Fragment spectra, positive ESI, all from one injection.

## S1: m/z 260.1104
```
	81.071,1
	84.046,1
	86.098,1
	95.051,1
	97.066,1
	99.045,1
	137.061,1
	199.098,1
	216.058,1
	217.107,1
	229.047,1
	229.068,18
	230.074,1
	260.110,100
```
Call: [M+Na]+ of C9H19NO6; best candidate, uncertain: 2-[2-[2-(2-hydroxyethoxy)ethoxy]ethoxy]ethyl carbamate, NC(=O)OCCOCCOCCOCCO. Likely class: Carboxylic acids and derivatives. This ion alone may not settle the call. Estimated probability 0.69. tR 0.8 min.
Assigned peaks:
  260.110 C9H19NNaO6+ precursor
  229.068 C8H14NaO6+ (CH5N lost)

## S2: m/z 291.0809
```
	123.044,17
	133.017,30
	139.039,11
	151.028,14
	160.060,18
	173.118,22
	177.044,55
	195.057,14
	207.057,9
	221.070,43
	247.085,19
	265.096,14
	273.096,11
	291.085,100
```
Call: By mass alone: 123.044 C7H7O2+. Formula: undetermined. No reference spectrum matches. tR 1.2 min.

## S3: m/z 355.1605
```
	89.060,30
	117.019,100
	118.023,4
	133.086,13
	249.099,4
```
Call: Ion formula probably C14H27O10+. This ion alone may not settle the call. Estimated probability 0.65. tR 1.4 min.
Assigned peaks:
  117.019 C4H5O4+
  89.060 C4H9O2+

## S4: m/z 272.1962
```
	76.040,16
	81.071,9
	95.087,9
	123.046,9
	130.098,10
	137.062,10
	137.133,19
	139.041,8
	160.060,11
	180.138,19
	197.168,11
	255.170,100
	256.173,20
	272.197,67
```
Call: Ion formula probably C13H26N3O3+. This scan alone may not settle the call. Estimated probability 0.86. tR 1.5 min.
Assigned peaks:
  272.197 C13H26N3O3+ precursor
  255.170 C13H23N2O3+ (NH3 lost)
  180.138 C11H18NO+ (C2H8N2O2 lost)
  137.133 C10H17+ (C3H9N3O3 lost)
  130.098 C5H12N3O+ (C8H14O2 lost)
  76.040 C2H6NO2+ (C11H20N2O lost)

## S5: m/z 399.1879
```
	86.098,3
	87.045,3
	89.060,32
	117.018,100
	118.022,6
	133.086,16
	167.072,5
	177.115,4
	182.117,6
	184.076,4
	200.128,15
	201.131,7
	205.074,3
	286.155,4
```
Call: By mass alone: 117.018 C4H5O4+, 89.060 C4H9O2+. Formula: undetermined. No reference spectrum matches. tR 1.7 min.

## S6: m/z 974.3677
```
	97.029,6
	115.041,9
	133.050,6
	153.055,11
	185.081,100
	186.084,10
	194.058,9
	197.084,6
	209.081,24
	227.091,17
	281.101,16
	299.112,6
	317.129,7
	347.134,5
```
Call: Ion formula probably C40H64NO26+. Estimated probability 0.67. tR 1.9 min.
Assigned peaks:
  347.134 C15H23O9+
  299.112 C14H19O7+
  227.091 C11H15O5+
  209.081 C11H13O4+
  185.081 C9H13O4+
  153.055 C8H9O3+
  133.050 C5H9O4+
  97.029 C5H5O2+

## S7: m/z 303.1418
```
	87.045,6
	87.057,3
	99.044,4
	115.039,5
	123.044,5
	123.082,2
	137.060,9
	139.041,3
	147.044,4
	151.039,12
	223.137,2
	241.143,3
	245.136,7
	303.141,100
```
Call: By mass alone: 123.044 C7H7O2+, 99.044 C5H7O2+, 87.045 C4H7O2+. Formula: undetermined. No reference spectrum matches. tR 2.1 min.

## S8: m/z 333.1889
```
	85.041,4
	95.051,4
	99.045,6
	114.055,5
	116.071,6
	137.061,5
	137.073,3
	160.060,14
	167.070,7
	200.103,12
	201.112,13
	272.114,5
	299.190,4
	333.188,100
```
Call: By mass alone: 116.071 C5H10NO2+, 114.055 C5H8NO2+, 99.045 C5H7O2+. Formula: undetermined. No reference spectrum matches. tR 2.2 min.

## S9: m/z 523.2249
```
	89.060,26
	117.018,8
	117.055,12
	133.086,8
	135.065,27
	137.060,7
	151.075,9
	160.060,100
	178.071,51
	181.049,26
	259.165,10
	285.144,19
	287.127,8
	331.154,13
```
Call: By mass alone: 117.055 C5H9O3+, 117.018 C4H5O4+, 89.060 C4H9O2+. Formula: undetermined. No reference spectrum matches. tR 2.8 min.

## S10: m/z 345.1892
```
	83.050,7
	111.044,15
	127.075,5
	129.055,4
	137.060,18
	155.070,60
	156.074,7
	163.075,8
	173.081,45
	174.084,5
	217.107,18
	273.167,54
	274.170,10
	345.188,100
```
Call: By mass alone: 129.055 C6H9O3+, 127.075 C7H11O2+, 111.044 C6H7O2+, 83.050 C5H7O+. Formula: undetermined. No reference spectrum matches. tR 3.0 min.

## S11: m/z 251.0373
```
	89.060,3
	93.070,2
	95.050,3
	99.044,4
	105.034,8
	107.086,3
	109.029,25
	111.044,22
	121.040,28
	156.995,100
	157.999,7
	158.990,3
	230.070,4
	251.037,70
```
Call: [M+H]+ of C12H10O4S; probably Bisphenol S, O=S(=O)(c1ccc(O)cc1)c1ccc(O)cc1 or a near isomer. Likely class: Benzene and substituted derivatives. Estimated probability 0.79. tR 3.0 min.
Assigned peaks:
  251.037 C12H11O4S+ precursor
  156.995 C6H5O3S+ (C6H6O lost)
  111.044 C6H7O2+ (C6H4O2S lost)
  109.029 C6H5O2+ (C6H6O2S lost)
  105.034 C7H5O+ (C5H6O3S lost)
  99.044 C5H7O2+ (C7H4O2S lost)
Ranked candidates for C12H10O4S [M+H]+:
  Bisphenol S, O=S(=O)(c1ccc(O)cc1)c1ccc(O)cc1 0.50
  not listed 0.50

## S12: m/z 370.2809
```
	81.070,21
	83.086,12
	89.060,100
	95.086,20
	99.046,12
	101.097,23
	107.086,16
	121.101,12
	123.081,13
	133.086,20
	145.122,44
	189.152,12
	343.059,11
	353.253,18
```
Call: Ion C17H40NO7+, likely [M+NH4]+ of C17H36O7; structure open. Estimated probability 0.80. tR 3.4 min.
Assigned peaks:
  353.253 C17H37O7+ (NH3 lost)
  189.152 C13H19N+•
  145.122 C8H17O2+
  123.081 C8H11O+
  121.101 C9H13+
  107.086 C8H11+
  101.097 C6H13O+
  95.086 C7H11+
  89.060 C4H9O2+
  83.086 C6H11+
  81.070 C6H9+

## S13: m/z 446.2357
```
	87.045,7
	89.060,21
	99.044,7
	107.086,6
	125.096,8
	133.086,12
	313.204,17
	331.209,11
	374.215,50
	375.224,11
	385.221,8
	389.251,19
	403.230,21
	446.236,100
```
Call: Neutral losses: HNCO to 403.230. By mass alone: 125.096 C8H13O+, 107.086 C8H11+, 99.044 C5H7O2+, 89.060 C4H9O2+, 87.045 C4H7O2+. Candidate ion formulas, none certain: C19H37NNaO9+ (score 0.12, explains 73%). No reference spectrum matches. tR 3.5 min.

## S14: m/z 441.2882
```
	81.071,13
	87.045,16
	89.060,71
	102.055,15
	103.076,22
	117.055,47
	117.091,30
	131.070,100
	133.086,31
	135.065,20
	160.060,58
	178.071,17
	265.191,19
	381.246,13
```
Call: By mass alone: 131.070 C6H11O3+, 117.091 C6H13O2+, 117.055 C5H9O3+, 103.076 C5H11O2+, 102.055 C4H8NO2+, 89.060 C4H9O2+, 87.045 C4H7O2+, 81.071 C6H9+. Formula: undetermined. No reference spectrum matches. tR 3.5 min.

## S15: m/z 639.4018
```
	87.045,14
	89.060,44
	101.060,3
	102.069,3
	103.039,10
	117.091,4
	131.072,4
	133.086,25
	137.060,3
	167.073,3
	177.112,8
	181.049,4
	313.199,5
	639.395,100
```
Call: By mass alone: 137.060 C8H9O2+, 117.091 C6H13O2+, 103.039 C4H7O3+, 101.060 C5H9O2+, 89.060 C4H9O2+, 87.045 C4H7O2+. Formula: undetermined. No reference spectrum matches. tR 3.7 min.

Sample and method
Source given for the study: environmental samples
Instrument: Q Exactive
Study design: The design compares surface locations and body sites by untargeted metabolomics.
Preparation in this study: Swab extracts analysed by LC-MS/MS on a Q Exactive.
Sample: area: back; material: car surface swab
Data set: MS Human habitat Group 3
